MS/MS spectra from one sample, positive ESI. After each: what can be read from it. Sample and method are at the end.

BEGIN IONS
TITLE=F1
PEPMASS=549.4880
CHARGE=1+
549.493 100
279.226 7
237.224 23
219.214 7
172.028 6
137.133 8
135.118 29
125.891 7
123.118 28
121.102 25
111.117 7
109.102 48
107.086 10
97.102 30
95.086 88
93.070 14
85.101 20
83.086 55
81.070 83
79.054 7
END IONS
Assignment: Small ions: 123.118 C9H15+, 111.117 C8H15+, 109.102 C8H13+, 107.086 C8H11+, 97.102 C7H13+, 95.086 C7H11+, 93.070 C7H9+, 85.101 C6H13+, 83.086 C6H11+, 81.070 C6H9+, 79.054 C6H7+. Formula: undetermined. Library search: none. RT = 604 s

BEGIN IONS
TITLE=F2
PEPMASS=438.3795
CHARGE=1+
283.176 39
239.149 6 C10H23O6+
195.124 6 C8H19O5+
177.112 12
133.086 51
89.060 100
87.044 4
END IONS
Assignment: C23H52NO6+; most likely C23H48O6 as [M+NH4]+. No structure assigned. Likely class: Organooxygen compounds. Estimated probability 0.86. RT = 606 s.
Ranked candidates for C23H48O6 [M+NH4]+: 2-[2-[2-[2-(2-tridecoxyethoxy)ethoxy]ethoxy]ethoxy]ethanol, CCCCCCCCCCCCCOCCOCCOCCOCCOCCO: 0.13 | CCCCCCCCCCCC(C)OCCOCCOCCOCCOCCO (in silico): 0.08 | CCCCCCCC(CCCCC)OCCOCCOCCOCCOCCO: 0.03 | something else: 0.76

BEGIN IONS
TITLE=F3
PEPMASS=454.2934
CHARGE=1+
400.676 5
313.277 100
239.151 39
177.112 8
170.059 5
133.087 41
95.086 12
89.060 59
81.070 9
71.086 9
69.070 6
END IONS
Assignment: A weak lead: LPE 16:0, C21H44NO7P, [M+H]+. RT = 607 s

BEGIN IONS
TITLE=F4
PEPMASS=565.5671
565.571 9 C36H73N2O2+ precursor
517.286 5
501.841 7
455.917 6
327.338 40 C20H43N2O+
314.127 7
310.312 90 C20H40NO+
309.327 32 C20H41N2+
299.307 34 C18H39N2O+
282.281 100 C18H36NO+
281.296 28 C18H37N2+
275.960 6
231.739 6
163.207 5
147.057 5
95.085 7 C7H11+
83.085 6 C6H11+
81.069 8 C6H9+
END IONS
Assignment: Likely N-[2-(hexadecanoylamino)ethyl]octadecanamide, CCCCCCCCCCCCCCCCCC(=O)NCCNC(=O)CCCCCCCCCCCCCCC or a close isomer (C36H72N2O2, [M+H]+). Estimated probability 0.72. RT = 609 s.
Ranked candidates for C36H72N2O2 [M+H]+: N-[2-(hexadecanoylamino)ethyl]octadecanamide, CCCCCCCCCCCCCCCCCC(=O)NCCNC(=O)CCCCCCCCCCCCCCC: 0.72 | something else: 0.28

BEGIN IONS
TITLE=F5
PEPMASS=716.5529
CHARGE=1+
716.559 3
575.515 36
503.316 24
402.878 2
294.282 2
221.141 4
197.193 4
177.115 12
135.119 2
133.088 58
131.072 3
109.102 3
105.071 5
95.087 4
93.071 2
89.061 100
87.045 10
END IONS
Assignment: Best ion formula, uncertain: C36H78NO12+. This scan alone may not settle the call. RT = 611 s

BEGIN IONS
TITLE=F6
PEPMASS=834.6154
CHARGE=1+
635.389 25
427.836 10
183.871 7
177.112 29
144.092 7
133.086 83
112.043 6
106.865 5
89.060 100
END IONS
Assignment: Small ions: 89.060 C4H9O2+. Commonly read as 89.060 (polyethylene glycol unit), though other structures fit. Formula: undetermined. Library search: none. RT = 613 s

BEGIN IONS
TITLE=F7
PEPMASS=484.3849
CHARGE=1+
467.359 5 C24H51O8+
327.203 8 C14H31O8+
285.179 2
284.181 3
283.176 7 C12H27O7+
239.151 4
229.217 3
177.112 11
134.089 2
133.086 46
117.091 2
90.063 3
89.060 100 C4H9O2+
87.044 4
85.101 11 C6H13+
73.065 3
71.085 12 C5H11+
END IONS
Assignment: Tentatively CCCCCCCCCCOCCOCCOCCOCCOCCOCCOCCO or a related isomer (C24H50O8, [M+NH4]+). Likely class: Organooxygen compounds. Estimated probability 0.66. RT = 615 s.
Ranked candidates for C24H50O8 [M+NH4]+: CCCCCCCCCCOCCOCCOCCOCCOCCOCCOCCO: 0.66 | something else: 0.34

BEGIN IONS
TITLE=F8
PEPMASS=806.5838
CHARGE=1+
636.397 19
387.752 9
198.975 21
177.112 23
134.090 15
133.086 92
101.118 6
101.062 5
97.914 4
90.063 11
89.060 100 C4H9O2+
87.044 18 C4H7O2+
END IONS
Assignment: Best ion formula, uncertain: C39H84NO15+. Likely class: Organooxygen compounds. This scan alone may not settle the call. Estimated probability 0.74. RT = 621 s

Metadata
Mass spectrometer: Orbitrap ID-X
Run details: method: Orbitrap ID-X LC-MS/MS; run type: blank
Project: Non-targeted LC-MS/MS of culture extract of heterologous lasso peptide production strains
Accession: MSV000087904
